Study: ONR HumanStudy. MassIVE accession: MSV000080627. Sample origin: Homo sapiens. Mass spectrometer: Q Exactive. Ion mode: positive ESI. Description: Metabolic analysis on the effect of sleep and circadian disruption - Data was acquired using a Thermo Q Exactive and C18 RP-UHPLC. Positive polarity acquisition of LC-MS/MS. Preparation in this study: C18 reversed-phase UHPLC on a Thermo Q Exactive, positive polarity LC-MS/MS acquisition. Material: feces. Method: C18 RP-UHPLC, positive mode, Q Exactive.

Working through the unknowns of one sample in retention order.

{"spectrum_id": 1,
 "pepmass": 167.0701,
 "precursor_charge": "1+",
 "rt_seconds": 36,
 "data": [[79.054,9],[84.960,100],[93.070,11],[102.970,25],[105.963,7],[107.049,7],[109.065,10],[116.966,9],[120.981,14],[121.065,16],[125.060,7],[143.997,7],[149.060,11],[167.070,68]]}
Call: Composition C9H11O3+; not identified further. Some main peaks are unassigned, so the spectrum may be mixed.

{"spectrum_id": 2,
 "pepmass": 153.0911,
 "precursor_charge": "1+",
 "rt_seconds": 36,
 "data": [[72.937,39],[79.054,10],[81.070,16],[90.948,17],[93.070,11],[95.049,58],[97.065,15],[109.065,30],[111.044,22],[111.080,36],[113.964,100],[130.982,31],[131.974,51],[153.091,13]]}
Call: Composition C9H13O2+; not identified further. Some main peaks are unassigned, so the spectrum may be mixed.

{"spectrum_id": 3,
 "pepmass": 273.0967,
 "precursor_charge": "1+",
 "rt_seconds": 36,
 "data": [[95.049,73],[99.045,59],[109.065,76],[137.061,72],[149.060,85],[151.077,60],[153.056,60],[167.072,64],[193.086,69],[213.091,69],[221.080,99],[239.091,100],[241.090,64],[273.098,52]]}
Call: No annotation.

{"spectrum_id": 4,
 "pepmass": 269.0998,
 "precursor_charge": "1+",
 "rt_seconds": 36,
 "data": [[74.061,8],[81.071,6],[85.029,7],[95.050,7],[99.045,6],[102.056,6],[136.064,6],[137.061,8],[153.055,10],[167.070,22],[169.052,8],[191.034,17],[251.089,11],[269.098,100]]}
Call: Precursor loses H2O to 251.089. Fragments with one fitting formula: 102.056 C4H8NO2+, 99.045 C5H7O2+, 85.029 C4H5O2+, 81.071 C6H9+, 74.061 C3H8NO+.

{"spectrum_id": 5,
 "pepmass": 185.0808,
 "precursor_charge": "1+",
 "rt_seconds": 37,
 "data": [[55.935,36],[79.054,41,"C6H7+"],[84.960,44],[85.028,58,"C4H5O2+"],[93.070,42,"C7H9+"],[97.065,33,"C6H9O+"],[107.049,34,"C7H7O+"],[121.065,100,"C8H9O+"],[123.945,35],[125.060,62,"C7H9O2+"],[139.075,62,"C8H11O2+"],[141.055,84,"C7H9O3+"],[149.060,53,"C9H9O2+"],[163.940,47]]}
Call: C9H13O4+; most likely C9H12O4 as [M+H]+. No structure assigned. Confidence 0.75.

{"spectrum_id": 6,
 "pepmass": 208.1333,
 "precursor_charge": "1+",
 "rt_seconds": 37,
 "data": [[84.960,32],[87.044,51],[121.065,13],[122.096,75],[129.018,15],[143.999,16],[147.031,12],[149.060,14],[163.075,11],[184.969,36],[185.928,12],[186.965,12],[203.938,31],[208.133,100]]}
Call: Ion formula probably C12H18NO2+.

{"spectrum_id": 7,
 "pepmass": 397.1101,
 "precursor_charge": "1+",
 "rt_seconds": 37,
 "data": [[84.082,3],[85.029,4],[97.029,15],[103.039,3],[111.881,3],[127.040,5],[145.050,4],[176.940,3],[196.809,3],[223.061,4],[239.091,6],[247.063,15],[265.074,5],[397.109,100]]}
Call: Fragments with one fitting formula: 103.039 C4H7O3+, 85.029 C4H5O2+, 84.082 C5H10N+.

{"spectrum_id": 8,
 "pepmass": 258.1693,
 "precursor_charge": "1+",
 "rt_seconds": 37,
 "data": [[58.065,73,"C3H8N+"],[84.081,20,"C5H10N+"],[95.049,34,"C6H7O+"],[97.065,21,"C6H9O+"],[99.044,33,"C5H7O2+"],[117.054,45,"C5H9O3+"],[123.118,26,"C9H15+"],[125.060,30,"C7H9O2+"],[143.071,21,"C7H11O3+"],[167.072,24],[172.953,23],[234.951,38],[242.179,32],[258.169,100,"C13H24NO4+ precursor"]]}
Call: C13H24NO4+; most likely C13H23NO4 as [M+H]+. No structure assigned. A better scan would help confirm this. Confidence 0.86.
Ranked candidates for C13H23NO4 [M+H]+: 4-oxo-4-(2,2,6,6-tetramethylpiperidin-4-yl)oxybutanoic acid, CC1(C)CC(OC(=O)CCC(=O)O)CC(C)(C)N1, p=17%; COC(=O)CC(=O)OC1CC(C)(C)NC(C)(C)C1, p=13%; 4-oxo-4-(1,5,6,6-tetramethylpiperidin-2-yl)oxybutanoic acid, CC1CCC(OC(=O)CCC(=O)O)N(C)C1(C)C, p=3%; other, p=67%

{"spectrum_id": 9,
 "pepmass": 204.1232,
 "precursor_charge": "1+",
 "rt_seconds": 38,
 "data": [[81.070,40,"C6H9+"],[99.080,20,"C6H11O+"],[109.065,39,"C7H9O+"],[123.080,17],[127.075,33,"C7H11O2+"],[141.091,100,"C8H13O2+"],[142.094,12],[151.075,15,"C9H11O2+"],[163.940,16],[169.086,72,"C9H13O3+"],[170.089,12],[178.050,22],[181.951,10],[187.097,36,"C9H15O4+"]]}
Call: C9H18NO4+; most likely C9H14O4 as [M+NH4]+. No structure assigned. Confidence 0.90.

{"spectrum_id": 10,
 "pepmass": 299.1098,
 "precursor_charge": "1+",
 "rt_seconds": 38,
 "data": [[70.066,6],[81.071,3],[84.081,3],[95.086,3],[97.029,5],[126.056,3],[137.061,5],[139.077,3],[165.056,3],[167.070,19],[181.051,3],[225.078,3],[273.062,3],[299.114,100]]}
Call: Fragments with one fitting formula: 95.086 C7H11+, 84.081 C5H10N+, 81.071 C6H9+, 70.066 C4H8N+.

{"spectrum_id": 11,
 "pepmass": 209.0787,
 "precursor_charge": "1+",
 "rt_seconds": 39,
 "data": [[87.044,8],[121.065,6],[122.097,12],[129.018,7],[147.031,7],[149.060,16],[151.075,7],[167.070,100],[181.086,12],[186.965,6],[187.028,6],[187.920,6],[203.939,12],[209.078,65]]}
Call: Fragments with one fitting formula: 87.044 C4H7O2+. Tentative formulas, best first: C11H13O4+, score 0.14.

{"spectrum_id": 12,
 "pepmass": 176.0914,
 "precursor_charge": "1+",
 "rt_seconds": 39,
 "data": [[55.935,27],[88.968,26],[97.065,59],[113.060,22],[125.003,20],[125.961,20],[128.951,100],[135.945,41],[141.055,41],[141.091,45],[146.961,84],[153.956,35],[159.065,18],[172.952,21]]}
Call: Composition C7H14NO4+; not identified further. Some main peaks are unassigned, so the spectrum may be mixed.

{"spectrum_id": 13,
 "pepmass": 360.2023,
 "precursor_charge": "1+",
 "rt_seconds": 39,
 "data": [[85.028,68,"C4H5O2+"],[97.028,21,"C5H5O2+"],[99.045,17,"C5H7O2+"],[102.091,27,"C5H12NO+"],[123.045,12,"C7H7O2+"],[127.041,30],[145.051,45],[181.050,23,"C9H9O4+"],[203.058,26],[220.085,24],[230.104,41,"C10H16NO5+"],[260.112,89,"C11H18NO6+"],[261.119,12],[360.202,100,"C17H30NO7+ precursor"]]}
Call: Ion formula probably C17H30NO7+. Confidence 0.77.

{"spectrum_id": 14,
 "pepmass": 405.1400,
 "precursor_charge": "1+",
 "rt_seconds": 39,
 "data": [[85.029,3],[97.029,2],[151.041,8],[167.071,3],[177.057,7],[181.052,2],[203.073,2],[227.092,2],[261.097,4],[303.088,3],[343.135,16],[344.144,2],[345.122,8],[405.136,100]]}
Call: Precursor loses C2H4O2 to 345.122. Tentative formulas, best first: C21H20F3N2O3+, score 0.73; C18H21N4O7+, score 0.22. The first would be C21H19F3N2O3 as [M+H]+. If C21H20F3N2O3+: fragment formulas: 345.122 C19H16F3N2O+, 344.144 C20H20F2NO2+, 167.071 C9H11O3+, 85.029 C4H5O2+.

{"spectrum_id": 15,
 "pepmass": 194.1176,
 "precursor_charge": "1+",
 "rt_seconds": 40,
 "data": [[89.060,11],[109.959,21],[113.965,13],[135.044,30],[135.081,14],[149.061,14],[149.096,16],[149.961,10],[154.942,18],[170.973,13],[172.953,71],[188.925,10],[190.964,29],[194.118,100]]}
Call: Ion formula probably C11H16NO2+. Some main peaks are unassigned, so the spectrum may be mixed.

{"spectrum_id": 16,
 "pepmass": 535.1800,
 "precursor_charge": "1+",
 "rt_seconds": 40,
 "data": [[85.028,6,"C4H5O2+"],[97.029,5,"C5H5O2+"],[144.177,6],[175.039,24,"C10H7O3+"],[299.066,8],[371.099,7,"C16H19O10+"],[373.131,7],[397.069,7],[428.350,6],[535.179,100,"C24H32NaO12+ precursor"]]}
Call: C24H32NaO12+; most likely C24H32O12 as [M+Na]+. No structure assigned. A better scan would help confirm this. Confidence 0.84.

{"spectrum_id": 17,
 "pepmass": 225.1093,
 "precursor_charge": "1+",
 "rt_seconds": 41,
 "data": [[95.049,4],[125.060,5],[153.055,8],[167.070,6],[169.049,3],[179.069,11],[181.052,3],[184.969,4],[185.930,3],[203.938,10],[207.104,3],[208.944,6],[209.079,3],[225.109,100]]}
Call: C10H18NaO4+; most likely C10H18O4 as [M+Na]+. No structure assigned.

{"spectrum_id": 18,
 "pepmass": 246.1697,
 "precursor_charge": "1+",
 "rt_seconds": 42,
 "data": [[61.040,61],[95.049,17,"C6H7O+"],[99.044,31,"C5H7O2+"],[115.075,14,"C6H11O2+"],[125.060,15,"C7H9O2+"],[127.075,14,"C7H11O2+"],[151.076,19,"C9H11O2+"],[167.070,15],[169.086,23,"C9H13O3+"],[187.097,100,"C9H15O4+"],[193.089,19],[195.102,22],[211.096,19],[246.169,50,"C12H24NO4+ precursor"]]}
Call: Ion formula probably C12H24NO4+. A better scan would help confirm this. Confidence 0.81.

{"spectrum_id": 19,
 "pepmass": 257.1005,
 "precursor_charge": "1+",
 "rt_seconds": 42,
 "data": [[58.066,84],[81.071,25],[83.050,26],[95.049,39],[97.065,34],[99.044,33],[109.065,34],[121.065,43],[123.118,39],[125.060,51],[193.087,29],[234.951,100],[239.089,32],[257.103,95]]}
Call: Precursor loses H2O to 239.089, C5H8O4 to 125.060, C6H10O5 to 95.049. Fragments with one fitting formula: 81.071 C6H9+, 58.066 C3H8N+.

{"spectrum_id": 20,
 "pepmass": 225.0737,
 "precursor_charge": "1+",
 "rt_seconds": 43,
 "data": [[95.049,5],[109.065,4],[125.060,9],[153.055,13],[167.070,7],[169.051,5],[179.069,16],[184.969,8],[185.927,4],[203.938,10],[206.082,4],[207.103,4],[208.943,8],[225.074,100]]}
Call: Ion formula probably C9H14NaO5+. This ion alone may not settle the call.

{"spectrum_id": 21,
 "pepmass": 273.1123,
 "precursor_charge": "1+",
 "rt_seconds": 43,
 "data": [[99.045,44,"C5H7O2+"],[121.066,40,"C8H9O+"],[137.062,44],[149.060,95,"C9H9O2+"],[151.077,53],[167.072,39],[181.065,88,"C13H9O+"],[192.040,46],[193.086,49,"C11H13O3+"],[213.091,96,"C14H13O2+"],[221.084,38],[239.095,71],[241.086,100,"C15H13O3+"],[257.106,70]]}
Call: C16H17O4+; most likely C16H16O4 as [M+H]+. No structure assigned. Confidence 0.71.

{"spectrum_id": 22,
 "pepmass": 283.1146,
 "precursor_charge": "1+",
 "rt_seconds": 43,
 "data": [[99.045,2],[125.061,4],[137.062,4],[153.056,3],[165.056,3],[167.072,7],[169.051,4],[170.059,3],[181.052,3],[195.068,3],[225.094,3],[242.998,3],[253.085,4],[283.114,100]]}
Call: Unassigned.

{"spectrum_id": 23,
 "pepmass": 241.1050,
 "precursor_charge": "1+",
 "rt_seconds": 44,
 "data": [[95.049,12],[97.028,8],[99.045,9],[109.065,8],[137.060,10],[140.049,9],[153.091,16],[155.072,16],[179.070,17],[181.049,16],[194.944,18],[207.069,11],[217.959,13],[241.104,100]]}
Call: Ion formula probably C12H17O5+. This spectrum alone may not be enough to confirm it.

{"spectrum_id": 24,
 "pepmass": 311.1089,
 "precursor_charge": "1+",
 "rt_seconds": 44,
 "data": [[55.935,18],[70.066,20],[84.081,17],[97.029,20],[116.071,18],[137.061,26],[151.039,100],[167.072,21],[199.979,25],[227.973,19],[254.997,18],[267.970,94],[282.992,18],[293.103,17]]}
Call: Fragments with one fitting formula: 116.071 C5H10NO2+, 84.081 C5H10N+, 70.066 C4H8N+.

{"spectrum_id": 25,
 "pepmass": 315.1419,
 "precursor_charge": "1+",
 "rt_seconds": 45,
 "data": [[99.045,5,"C5H7O2+"],[123.045,5,"C7H7O2+"],[125.061,5,"C7H9O2+"],[137.061,5],[149.060,18],[153.056,6],[165.055,17],[177.056,4],[181.051,5],[216.124,22],[257.037,5],[285.031,5],[297.135,10],[315.140,100,"C11H19N6O5+ precursor"]]}
Call: Ion formula probably C11H19N6O5+. This ion alone may not settle the call. Confidence 0.52.

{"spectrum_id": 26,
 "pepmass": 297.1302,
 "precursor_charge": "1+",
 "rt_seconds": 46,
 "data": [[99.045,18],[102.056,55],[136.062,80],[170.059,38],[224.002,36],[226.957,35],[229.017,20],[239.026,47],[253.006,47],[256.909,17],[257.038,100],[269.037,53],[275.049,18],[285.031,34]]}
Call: Fragments with one fitting formula: 102.056 C4H8NO2+.

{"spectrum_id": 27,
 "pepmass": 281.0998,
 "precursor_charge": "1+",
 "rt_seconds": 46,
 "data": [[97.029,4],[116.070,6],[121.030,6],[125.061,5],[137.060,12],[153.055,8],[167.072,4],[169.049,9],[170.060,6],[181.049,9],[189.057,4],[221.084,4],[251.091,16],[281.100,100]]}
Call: Precursor loses CH2O to 251.091. Fragments with one fitting formula: 116.070 C5H10NO2+, 97.029 C5H5O2+.

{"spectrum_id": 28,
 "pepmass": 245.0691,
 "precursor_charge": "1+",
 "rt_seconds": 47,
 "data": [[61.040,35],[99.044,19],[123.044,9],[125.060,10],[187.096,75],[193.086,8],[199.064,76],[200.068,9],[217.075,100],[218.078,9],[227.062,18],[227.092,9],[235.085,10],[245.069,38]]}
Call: Precursor loses CO to 217.075, CH2O2 to 199.064. Tentative formulas, best first: C8H13N4O3S+, score 0.62. The first would be C8H12N4O3S as [M+H]+. If C8H13N4O3S+: peaks explained: 217.075 C7H13N4O2S+, 199.064 C7H11N4OS+, 99.044 C5H7O2+.

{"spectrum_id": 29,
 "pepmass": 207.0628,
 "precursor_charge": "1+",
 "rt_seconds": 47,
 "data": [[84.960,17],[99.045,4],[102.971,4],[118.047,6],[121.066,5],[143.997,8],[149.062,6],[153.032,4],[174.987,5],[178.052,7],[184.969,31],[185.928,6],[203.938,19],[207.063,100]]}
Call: Precursor loses 3 H2O to 153.032. Fragments with one fitting formula: 99.045 C5H7O2+.
